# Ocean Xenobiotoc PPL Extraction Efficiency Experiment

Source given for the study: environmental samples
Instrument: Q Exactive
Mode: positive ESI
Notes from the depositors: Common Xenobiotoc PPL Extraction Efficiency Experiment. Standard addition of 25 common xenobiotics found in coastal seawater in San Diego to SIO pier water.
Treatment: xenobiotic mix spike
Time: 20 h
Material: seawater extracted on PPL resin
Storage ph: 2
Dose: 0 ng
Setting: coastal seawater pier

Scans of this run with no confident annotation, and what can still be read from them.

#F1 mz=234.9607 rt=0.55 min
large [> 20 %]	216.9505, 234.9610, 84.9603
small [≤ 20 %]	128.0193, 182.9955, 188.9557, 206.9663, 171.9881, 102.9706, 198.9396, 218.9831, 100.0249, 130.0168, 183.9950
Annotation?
Likely inorganic or metal-containing ion. (p = 0.80)

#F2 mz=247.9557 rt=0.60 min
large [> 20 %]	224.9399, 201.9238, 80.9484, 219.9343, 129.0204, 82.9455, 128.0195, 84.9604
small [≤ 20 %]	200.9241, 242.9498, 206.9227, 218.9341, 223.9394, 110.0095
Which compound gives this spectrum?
Likely inorganic or metal-containing ion. (p = 0.80)

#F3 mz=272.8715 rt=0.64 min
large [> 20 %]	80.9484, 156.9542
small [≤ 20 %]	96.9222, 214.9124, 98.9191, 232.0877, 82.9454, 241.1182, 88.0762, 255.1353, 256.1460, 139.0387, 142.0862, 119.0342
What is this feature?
Likely inorganic or metal-containing ion. (p = 0.80)

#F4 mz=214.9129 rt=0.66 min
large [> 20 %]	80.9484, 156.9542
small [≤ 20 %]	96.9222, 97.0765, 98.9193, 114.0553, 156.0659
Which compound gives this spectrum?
Likely inorganic or metal-containing ion. (p = 0.80)

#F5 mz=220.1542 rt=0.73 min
large [> 20 %]	220.1544 [precursor]
small [≤ 20 %]	83.0497 [C5H7O+], 85.0289 [C4H5O2+], 111.0443 [C6H7O2+], 128.0707, 188.0917, 170.0810, 101.0600 [C5H9O2+], 188.1278 [C9H18NO3+ (loss of CH4O)], 129.0544, 82.9455, 196.9688, 84.0449 [C4H6NO+], 112.0759 [C6H10NO+]
Which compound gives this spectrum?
Likely formula C10H21NO4 ([M+H]+, ion C10H22NO4+). (p = 0.76)

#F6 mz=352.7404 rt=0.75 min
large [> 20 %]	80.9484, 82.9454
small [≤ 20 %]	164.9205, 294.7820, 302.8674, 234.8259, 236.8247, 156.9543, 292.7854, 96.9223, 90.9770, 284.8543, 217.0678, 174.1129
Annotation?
Likely inorganic or metal-containing ion. (p = 0.80)

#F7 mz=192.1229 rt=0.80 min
large [> 20 %]	160.0968 [C7H14NO3+ (loss of CH4O)], 128.0194, 98.0605 [C5H8NO+ (loss of C3H10O3)], 102.0553 [C4H8NO2+ (loss of C4H10O2)], 192.1228 [precursor]
small [≤ 20 %]	118.0865 [C5H12NO2+ (loss of C3H6O2)], 142.0863 [C7H12NO2+ (loss of CH6O2)], 86.0606 [C4H8NO+], 100.0761 [C5H10NO+ (loss of C3H8O3)], 100.0247, 110.0090, 88.0761 [C4H10NO+], 84.0813 [C5H10N+], 87.0446 [C4H7O2+]
Which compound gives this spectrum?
Likely formula C8H17NO4 ([M+H]+, ion C8H18NO4+). A better scan would help confirm this. (p = 0.87)

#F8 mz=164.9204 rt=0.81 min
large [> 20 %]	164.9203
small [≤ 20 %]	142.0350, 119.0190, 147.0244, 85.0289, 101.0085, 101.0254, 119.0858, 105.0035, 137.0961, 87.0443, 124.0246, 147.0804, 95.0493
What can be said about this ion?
Formula: undetermined. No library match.

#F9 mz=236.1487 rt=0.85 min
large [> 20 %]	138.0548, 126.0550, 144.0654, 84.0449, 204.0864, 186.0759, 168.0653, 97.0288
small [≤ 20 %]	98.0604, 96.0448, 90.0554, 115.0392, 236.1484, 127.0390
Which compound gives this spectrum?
By mass alone: 90.0554 C3H8NO2+. Formula: undetermined. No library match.

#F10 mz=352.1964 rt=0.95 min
large [> 20 %]	352.1989 [precursor], 174.1125 [C8H16NO3+]
small [≤ 20 %]	115.0392 [C5H7O3+], 88.0762 [C4H10NO+], 85.0290 [C4H5O2+], 97.0289 [C5H5O2+], 83.0497 [C5H7O+], 160.0967 [C7H14NO3+], 118.0866 [C5H12NO2+], 98.0604 [C5H8NO+], 132.1020 [C6H14NO2+], 112.0760 [C6H10NO+], 111.0444 [C6H7O2+], 99.0446 [C5H7O2+]
What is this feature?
Composition C15H30NO8+; not identified further. A better scan would help confirm this. (p = 0.98)

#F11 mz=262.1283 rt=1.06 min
large [> 20 %]	244.1164, 184.0973 [C9H14NO3+ (loss of C2H6O3)], 85.0291 [C4H5O2+], 134.0601 [C8H8NO+], 212.0916 [C10H14NO4+ (loss of CH6O2)], 126.0549 [C6H8NO2+], 124.0760 [C7H10NO+], 152.0704 [C8H10NO2+], 128.0707 [C6H10NO2+], 166.0867 [C9H12NO2+ (loss of C2H8O4)], 83.0496 [C5H7O+], 111.0444 [C6H7O2+], 216.1016, 142.0862 [C7H12NO2+]
Which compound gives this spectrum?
Likely formula C11H19NO6 ([M+H]+, ion C11H20NO6+). (p = 0.74)

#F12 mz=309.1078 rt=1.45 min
large [> 20 %]	309.1080 [precursor], 291.0975 [C14H15N2O5+ (loss of H2O)], 273.0871 [C14H13N2O4+ (loss of 2 H2O)], 291.1342
small [≤ 20 %]	126.0552 [C6H8NO2+], 263.1036 [C13H15N2O4+ (loss of CH2O2)], 255.0762 [C14H11N2O3+ (loss of 3 H2O)], 292.0832 [C14H14NO6+ (loss of NH3)], 245.0944, 87.0445 [C4H7O2+], 277.0820 [C13H13N2O5+ (loss of CH4O)], 273.1220, 111.0443 [C6H7O2+], 230.0809 [C13H12NO3+ (loss of CH5NO3)]
Annotation?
Likely formula C14H16N2O6 ([M+H]+, ion C14H17N2O6+). (p = 0.85)

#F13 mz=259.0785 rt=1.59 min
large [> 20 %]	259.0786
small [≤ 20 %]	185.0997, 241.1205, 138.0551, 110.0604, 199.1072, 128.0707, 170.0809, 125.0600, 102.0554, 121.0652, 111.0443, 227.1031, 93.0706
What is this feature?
By mass alone: 138.0551 C7H8NO2+, 128.0707 C6H10NO2+, 121.0652 C8H9O+, 110.0604 C6H8NO+, 93.0706 C7H9+. Formula: undetermined. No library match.

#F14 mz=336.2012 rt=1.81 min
large [> 20 %]	162.1124 [C7H16NO3+], 304.1756 [C14H26NO6+ (loss of CH4O)], 336.2035 [precursor]
small [≤ 20 %]	144.1019 [C7H14NO2+], 99.0445 [C5H7O2+], 318.1389, 239.1488, 319.1284, 176.1281, 318.1026, 128.0707, 85.0291, 110.0606, 83.0497
Which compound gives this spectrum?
Likely formula C15H29NO7 ([M+H]+, ion C15H30NO7+). (p = 0.72)

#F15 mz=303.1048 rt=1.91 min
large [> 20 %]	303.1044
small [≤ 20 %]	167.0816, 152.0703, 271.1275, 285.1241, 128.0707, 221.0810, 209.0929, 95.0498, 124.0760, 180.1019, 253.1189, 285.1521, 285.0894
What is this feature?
By mass alone: 167.0816 C8H11N2O2+, 128.0707 C6H10NO2+, 124.0760 C7H10NO+, 95.0498 C6H7O+. Formula: undetermined. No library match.

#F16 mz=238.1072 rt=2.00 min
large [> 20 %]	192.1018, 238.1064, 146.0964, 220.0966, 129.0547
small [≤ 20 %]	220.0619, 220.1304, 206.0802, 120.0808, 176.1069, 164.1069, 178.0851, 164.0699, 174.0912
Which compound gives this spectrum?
Neutral losses: H2O to 220.0966, CH2O2 to 192.1018. Candidate ion formulas, none certain: C12H16NO4+ (score 0.94, explains 49%). The first would be C12H15NO4 as [M+H]+. Under C12H16NO4+: peaks explained: 220.0966 C12H14NO3+, 192.1018 C11H14NO2+, 176.1069 C11H14NO+, 174.0912 C11H12NO+, 164.1069 C10H14NO+, 146.0964 C10H12N+, 129.0547 C6H9O3+, 120.0808 C8H10N+. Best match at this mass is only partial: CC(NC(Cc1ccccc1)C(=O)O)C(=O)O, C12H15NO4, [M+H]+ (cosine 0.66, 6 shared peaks).

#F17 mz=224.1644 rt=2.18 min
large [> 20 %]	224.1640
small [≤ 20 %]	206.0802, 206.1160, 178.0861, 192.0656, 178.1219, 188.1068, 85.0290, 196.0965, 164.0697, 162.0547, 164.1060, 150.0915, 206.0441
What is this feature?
Best ion formula, uncertain: C13H22NO2+.

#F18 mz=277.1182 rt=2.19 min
large [> 20 %]	277.1198 [precursor], 259.1094, 231.1132 [C13H15N2O2+ (loss of CH2O2)]
small [≤ 20 %]	85.0290 [C4H5O2+], 86.0323, 259.1448, 233.1288 [C13H17N2O2+ (loss of CO2)], 217.0978 [C12H13N2O2+ (loss of C2H4O2)], 118.0864 [C5H12NO2+], 170.0814 [C8H12NO3+], 115.0213, 161.0963 [C11H13O+], 152.0705 [C8H10NO2+], 260.1276
Which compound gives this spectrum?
Best ion formula, uncertain: C14H17N2O4+. (p = 0.57)

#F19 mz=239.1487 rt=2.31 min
large [> 20 %]	89.0602 [C4H9O2+ (piece *CCOCCO)], 133.0860
small [≤ 20 %]	221.1286, 151.0966, 177.1126, 203.1185, 207.0762, 221.0958, 165.1023, 195.1249, 107.0706, 87.0446, 126.0915, 139.0754
Identity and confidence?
[M+H]+ of C10H22O6, probably pentaethylene glycol, OCCOCCOCCOCCOCCO. Likely class: Organooxygen compounds. (p = 0.84).
Ranked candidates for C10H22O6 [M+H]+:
pentaethylene glycol, OCCOCCOCCOCCOCCO: 0.84
other: 0.16

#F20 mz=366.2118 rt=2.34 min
large [> 20 %]	174.1125 [C8H16NO3+], 100.0761 [C5H10NO+]
small [≤ 20 %]	170.0810 [C8H12NO3+], 83.0498 [C5H7O+], 334.1861 [C15H28NO7+ (loss of CH4O)], 111.0443 [C6H7O2+], 128.0708 [C6H10NO2+], 349.1396, 112.0762 [C6H10NO+], 348.1060, 113.0599 [C6H9O2+], 99.0445 [C5H7O2+], 348.1508, 126.0916 [C7H12NO+]
Identity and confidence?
Likely formula C16H31NO8 ([M+H]+, ion C16H32NO8+). Likely class: Organooxygen compounds. (p = 0.89)

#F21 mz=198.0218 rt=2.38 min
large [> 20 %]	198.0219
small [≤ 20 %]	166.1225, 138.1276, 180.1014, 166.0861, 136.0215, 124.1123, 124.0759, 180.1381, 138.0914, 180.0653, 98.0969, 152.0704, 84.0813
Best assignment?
Formula: undetermined. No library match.

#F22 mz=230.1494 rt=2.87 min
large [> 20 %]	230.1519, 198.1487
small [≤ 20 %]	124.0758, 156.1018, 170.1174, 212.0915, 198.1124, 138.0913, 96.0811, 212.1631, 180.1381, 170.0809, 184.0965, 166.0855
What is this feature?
By mass alone: 138.0913 C8H12NO+, 124.0758 C7H10NO+, 96.0811 C6H10N+. Formula: undetermined. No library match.

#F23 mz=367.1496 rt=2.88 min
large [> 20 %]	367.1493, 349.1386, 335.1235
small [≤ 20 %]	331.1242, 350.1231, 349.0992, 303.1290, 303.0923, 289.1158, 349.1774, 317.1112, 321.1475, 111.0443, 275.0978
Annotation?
Best ion formula, uncertain: C17H23N2O7+. This spectrum alone may not be enough to confirm it.

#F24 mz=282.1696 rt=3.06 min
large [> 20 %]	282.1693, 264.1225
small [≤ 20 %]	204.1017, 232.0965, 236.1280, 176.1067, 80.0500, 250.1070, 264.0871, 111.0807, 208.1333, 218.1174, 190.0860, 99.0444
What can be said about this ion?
Likely formula C15H23NO4 ([M+H]+, ion C15H24NO4+).

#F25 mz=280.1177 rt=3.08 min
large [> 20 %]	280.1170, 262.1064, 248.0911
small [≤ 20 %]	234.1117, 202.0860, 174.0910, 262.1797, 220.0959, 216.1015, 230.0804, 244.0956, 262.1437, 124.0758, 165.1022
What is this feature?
Best ion formula, uncertain: C14H18NO5+. This spectrum alone may not be enough to confirm it.

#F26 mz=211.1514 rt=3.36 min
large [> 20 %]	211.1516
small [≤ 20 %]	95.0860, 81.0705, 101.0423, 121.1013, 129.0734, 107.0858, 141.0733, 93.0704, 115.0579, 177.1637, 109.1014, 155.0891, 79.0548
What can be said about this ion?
Neutral losses: H2S to 177.1637, C4H8 to 155.0891. By mass alone: 121.1013 C9H13+, 109.1014 C8H13+, 107.0858 C8H11+, 95.0860 C7H11+, 93.0704 C7H9+, 81.0705 C6H9+, 79.0548 C6H7+. Formula: undetermined. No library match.

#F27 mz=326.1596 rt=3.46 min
large [> 20 %]	326.1617 [precursor], 308.1136, 169.0496 [C8H9O4+], 280.1547 [C15H22NO4+ (loss of CH2O2)], 309.1413, 280.1191 [C14H18NO5+ (loss of C2H6O)], 308.1498 [C16H22NO5+ (loss of H2O)], 262.1082 [C14H16NO4+ (loss of C2H8O2)]
small [≤ 20 %]	290.1038, 308.1857, 182.1538 [C11H20NO+], 266.1004, 234.1118, 294.0982
Annotation?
Composition C16H24NO6+; not identified further. (p = 0.97)

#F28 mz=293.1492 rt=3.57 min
large [> 20 %]	293.1495 [precursor], 275.1387
small [≤ 20 %]	261.1231 [C14H17N2O3+ (loss of CH4O)], 217.1334 [C13H17N2O+ (loss of C2H4O3)], 248.1280 [C14H18NO3+ (loss of CH3NO)], 247.1438 [C14H19N2O2+ (loss of CH2O2)], 233.1295 [C13H17N2O2+ (loss of C2H4O2)], 219.1144, 152.0705 [C8H10NO2+], 243.1125 [C14H15N2O2+ (loss of CH6O2)], 275.1041, 276.1227 [C15H18NO4+ (loss of NH3)], 231.1494 [C14H19N2O+ (loss of CH2O3)], 136.0758 [C8H10NO+]
Annotation?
Likely formula C15H20N2O4 ([M+H]+, ion C15H21N2O4+). (p = 0.74).
Ranked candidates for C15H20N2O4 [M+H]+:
Bripiodionen, CC(C)C1OC(=C2C(=O)C(CC(N)=O)N=C2O)C=CC1C: 0.06
Epiderstatin, CC1CC(C)C(O)=NC1=CC(=O)CC1CC(=O)N=C(O)C1: 0.05
other: 0.89

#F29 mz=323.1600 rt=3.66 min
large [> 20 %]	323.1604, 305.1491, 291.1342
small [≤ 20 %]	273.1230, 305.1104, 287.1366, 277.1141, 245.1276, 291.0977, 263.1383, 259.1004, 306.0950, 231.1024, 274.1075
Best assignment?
Composition C16H23N2O5+; not identified further.
